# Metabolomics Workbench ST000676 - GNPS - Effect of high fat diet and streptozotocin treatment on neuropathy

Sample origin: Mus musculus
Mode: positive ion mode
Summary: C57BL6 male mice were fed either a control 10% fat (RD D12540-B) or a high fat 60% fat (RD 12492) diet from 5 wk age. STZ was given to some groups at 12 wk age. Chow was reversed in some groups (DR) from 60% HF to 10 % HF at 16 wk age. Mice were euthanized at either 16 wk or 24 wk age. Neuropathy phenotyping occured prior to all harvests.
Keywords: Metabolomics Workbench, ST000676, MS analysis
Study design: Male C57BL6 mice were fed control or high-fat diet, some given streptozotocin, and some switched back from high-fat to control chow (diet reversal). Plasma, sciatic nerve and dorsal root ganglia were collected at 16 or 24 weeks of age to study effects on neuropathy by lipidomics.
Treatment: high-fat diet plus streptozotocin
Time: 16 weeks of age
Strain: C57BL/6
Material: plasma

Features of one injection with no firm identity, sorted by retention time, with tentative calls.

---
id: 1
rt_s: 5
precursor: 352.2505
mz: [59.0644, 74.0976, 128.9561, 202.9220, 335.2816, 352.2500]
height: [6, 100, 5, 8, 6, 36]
Composition C20H34NO4+; not identified further. A better scan would help confirm this. Estimated probability 0.91.
Assigned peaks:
- 352.2500 = C20H34NO4+ precursor
- 74.0976 = C4H12N+

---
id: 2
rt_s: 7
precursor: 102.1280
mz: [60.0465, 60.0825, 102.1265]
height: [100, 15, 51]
Ion formula probably C6H16N+.

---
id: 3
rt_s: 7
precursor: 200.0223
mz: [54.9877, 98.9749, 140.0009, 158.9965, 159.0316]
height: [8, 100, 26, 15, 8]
Probably not a sample metabolite as such: calcium adduct ion, CaC6H10NO4+. Estimated probability 0.80.

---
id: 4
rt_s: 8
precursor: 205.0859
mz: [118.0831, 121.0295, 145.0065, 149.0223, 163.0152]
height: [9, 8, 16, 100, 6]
[M+H-H2O]+ of C12H14O4, probably Monobutyl phthalate, CCCCOC(=O)c1ccccc1C(=O)O. Likely class: Benzene and substituted derivatives. A better scan would help confirm this. Estimated probability 0.76.
Ranked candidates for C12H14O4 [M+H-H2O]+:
- Monobutyl phthalate, CCCCOC(=O)c1ccccc1C(=O)O (76%)
- not listed (24%)
Assigned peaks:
- 149.0223 = C8H5O3+ (*C(=O)c1ccccc1C(=O)O)
- 121.0295 = C7H5O2+ (*c1ccccc1C(=O)O)

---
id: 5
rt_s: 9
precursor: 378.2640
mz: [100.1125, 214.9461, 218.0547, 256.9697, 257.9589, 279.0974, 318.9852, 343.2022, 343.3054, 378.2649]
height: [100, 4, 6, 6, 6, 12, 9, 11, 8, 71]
Ion formula probably C22H36NO4+. Estimated probability 0.77.
Assigned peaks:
- 378.2649 = C22H36NO4+ precursor
- 100.1125 = C6H14N+

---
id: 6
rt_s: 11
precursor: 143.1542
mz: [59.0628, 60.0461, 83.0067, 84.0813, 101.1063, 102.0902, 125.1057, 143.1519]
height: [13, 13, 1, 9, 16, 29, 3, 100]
Mass differences fit C3H6 to 101.1063, C3H9N to 84.0813. Fragments with one fitting formula: 101.1063 C5H13N2+, 84.0813 C5H10N+. Commonly read as 84.0813 (lysine or pipecolate immonium), though other structures fit. No formula scored well. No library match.

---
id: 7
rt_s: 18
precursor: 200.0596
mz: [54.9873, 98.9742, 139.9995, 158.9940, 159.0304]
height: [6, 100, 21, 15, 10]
Probably not a sample metabolite as such: calcium adduct ion, CaC7H14NO3+. Estimated probability 0.58.

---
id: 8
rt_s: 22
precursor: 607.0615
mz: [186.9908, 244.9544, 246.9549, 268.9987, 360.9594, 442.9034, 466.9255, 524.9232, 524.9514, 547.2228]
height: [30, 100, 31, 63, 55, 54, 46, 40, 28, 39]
Reads as inorganic or metal-containing ion. A better scan would help confirm this. Estimated probability 0.75.

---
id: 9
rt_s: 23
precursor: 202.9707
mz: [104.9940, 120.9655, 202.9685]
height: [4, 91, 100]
Probably not a sample metabolite as such: salt cluster ion, C2H6O6PNa2+. Estimated probability 0.97.

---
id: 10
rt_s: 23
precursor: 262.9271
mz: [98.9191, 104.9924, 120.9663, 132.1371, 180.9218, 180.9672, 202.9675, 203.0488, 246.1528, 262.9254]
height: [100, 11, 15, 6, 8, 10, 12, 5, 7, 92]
Reads as inorganic or metal-containing ion. Estimated probability 0.80.

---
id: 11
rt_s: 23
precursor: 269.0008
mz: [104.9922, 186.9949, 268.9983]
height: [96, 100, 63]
Probably not a sample metabolite as such: salt cluster ion, C6H9O6Na4+. Estimated probability 0.97.

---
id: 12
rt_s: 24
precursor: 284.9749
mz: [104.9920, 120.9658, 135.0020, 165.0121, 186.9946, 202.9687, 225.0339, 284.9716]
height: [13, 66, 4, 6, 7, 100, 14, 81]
Reads as inorganic or metal-containing ion. Estimated probability 0.80.

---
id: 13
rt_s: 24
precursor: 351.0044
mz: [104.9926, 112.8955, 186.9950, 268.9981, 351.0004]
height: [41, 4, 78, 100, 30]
Probably not a sample metabolite as such: salt cluster ion, C8H12O8Na5+. Estimated probability 0.88.

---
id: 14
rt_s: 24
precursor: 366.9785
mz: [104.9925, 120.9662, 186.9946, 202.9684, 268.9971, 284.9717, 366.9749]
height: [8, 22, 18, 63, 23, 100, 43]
Reads as inorganic or metal-containing ion. Estimated probability 0.80.

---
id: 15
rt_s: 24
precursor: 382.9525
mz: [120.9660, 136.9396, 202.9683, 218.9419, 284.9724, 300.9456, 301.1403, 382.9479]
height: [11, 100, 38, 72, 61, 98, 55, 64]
Reads as inorganic or metal-containing ion. Estimated probability 0.80.

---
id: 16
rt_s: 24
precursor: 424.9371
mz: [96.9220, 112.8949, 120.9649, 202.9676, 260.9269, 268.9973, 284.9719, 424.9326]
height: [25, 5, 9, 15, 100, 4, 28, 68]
Reads as inorganic or metal-containing ion. Estimated probability 0.80.

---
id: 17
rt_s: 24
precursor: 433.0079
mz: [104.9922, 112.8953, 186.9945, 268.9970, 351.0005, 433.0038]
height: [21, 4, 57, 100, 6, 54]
Probably not a sample metabolite as such: salt cluster ion, C10H15O10Na6+. Estimated probability 0.83.

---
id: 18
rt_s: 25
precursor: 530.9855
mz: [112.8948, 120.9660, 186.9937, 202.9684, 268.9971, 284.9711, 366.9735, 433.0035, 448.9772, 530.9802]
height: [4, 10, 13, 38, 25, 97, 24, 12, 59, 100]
Reads as inorganic or metal-containing ion. Estimated probability 0.80.

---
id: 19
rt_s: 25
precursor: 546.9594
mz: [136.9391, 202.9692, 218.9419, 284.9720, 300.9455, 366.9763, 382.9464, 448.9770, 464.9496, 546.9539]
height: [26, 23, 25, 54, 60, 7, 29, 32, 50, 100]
Reads as inorganic or metal-containing ion. Estimated probability 0.80.

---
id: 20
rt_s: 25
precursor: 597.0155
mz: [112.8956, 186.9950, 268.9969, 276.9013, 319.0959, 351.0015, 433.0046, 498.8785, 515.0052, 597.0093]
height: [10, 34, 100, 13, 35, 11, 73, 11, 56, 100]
Probably not a sample metabolite as such: salt cluster ion, C14H21O14Na8+. Estimated probability 0.87.

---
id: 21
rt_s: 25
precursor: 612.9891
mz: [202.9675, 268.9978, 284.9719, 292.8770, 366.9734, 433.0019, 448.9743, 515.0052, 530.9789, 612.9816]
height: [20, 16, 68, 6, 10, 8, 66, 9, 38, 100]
Reads as inorganic or metal-containing ion. Estimated probability 0.80.

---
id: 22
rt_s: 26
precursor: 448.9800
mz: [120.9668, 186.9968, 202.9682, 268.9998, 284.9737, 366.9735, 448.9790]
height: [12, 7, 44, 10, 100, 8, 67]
Reads as inorganic or metal-containing ion. Estimated probability 0.80.

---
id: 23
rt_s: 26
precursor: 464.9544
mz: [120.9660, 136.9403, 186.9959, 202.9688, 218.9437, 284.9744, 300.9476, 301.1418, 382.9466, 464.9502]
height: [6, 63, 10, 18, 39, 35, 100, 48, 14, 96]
Reads as inorganic or metal-containing ion. Estimated probability 0.80.

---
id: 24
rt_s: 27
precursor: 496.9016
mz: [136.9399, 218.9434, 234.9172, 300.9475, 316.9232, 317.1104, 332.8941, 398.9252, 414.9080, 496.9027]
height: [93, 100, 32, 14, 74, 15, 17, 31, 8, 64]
Reads as inorganic or metal-containing ion. Estimated probability 0.80.

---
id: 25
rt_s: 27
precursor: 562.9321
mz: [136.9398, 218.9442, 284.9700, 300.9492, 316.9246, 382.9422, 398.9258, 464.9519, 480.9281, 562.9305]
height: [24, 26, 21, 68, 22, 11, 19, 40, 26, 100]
Reads as inorganic or metal-containing ion. Estimated probability 0.80.

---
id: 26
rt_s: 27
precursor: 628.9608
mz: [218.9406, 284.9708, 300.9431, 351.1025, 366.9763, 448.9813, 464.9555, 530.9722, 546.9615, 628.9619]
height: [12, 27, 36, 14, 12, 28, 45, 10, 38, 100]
Reads as inorganic or metal-containing ion. Estimated probability 0.80.

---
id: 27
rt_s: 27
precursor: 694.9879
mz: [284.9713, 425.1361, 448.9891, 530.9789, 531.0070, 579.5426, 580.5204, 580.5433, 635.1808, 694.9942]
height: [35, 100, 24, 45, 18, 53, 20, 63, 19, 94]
Probably not a sample metabolite as such: salt cluster ion, C14H24O18PNa8+. A better scan would help confirm this. Estimated probability 0.84.

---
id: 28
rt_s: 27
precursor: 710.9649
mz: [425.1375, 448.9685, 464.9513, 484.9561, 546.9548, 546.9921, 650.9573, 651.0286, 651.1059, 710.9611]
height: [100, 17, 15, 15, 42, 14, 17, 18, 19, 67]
Probably not a sample metabolite as such: salt cluster ion, C14H24O18PNa7K+. A better scan would help confirm this. Estimated probability 0.78.

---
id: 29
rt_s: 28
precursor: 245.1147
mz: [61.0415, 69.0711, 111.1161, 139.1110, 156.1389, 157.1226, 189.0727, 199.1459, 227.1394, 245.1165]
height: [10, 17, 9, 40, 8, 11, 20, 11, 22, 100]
Fragments with one fitting formula: 111.1161 C8H15+, 69.0711 C5H9+. No formula scored well. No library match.

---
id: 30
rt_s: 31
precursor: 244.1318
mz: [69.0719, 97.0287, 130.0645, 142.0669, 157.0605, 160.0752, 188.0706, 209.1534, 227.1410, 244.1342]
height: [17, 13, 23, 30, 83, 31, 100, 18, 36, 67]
Ion formula probably C15H18NO2+. A better scan would help confirm this.

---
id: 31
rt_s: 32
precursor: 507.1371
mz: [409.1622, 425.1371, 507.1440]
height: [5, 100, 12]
Formula candidates: C22H29NaO10P+, score 0.13. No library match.

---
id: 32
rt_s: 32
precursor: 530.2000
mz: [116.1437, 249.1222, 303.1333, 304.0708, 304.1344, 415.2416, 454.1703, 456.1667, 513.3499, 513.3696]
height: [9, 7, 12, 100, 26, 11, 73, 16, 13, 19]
Fragments with one fitting formula: 116.1437 C7H18N+. No formula scored well. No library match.

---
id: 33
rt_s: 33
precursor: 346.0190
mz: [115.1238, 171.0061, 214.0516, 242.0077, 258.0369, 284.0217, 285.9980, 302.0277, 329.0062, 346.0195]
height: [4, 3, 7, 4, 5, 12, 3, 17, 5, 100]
Reads as metal adduct ion. Estimated probability 0.65.

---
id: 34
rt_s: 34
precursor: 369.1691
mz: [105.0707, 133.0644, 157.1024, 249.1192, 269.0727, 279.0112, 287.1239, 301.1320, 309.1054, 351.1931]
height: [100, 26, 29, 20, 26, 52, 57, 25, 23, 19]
Fragments with one fitting formula: 157.1024 C12H13+, 105.0707 C8H9+. No formula scored well. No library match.
